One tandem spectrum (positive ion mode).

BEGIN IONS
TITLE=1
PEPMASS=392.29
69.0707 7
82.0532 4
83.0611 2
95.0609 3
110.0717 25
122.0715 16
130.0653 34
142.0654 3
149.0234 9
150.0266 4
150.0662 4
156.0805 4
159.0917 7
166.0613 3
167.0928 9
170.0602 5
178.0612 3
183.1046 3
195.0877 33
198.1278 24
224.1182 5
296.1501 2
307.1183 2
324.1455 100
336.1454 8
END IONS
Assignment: By mass alone: 167.0928 C7H11N4O+, 159.0917 C10H11N2+, 130.0653 C9H8N+, 122.0715 C6H8N3+, 110.0717 C5H8N3+. Possible markers: 130.0653 (indole methylene), 110.0717 (histidine immonium). Retention time: 2.7 min.

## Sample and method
Species: Penicillium expansum
Mass spectrometer: Q Exactive Plus
Preparation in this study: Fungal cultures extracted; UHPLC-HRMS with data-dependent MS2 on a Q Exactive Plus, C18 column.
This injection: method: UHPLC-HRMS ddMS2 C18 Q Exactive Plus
Data set: environmental fungi dataset 01
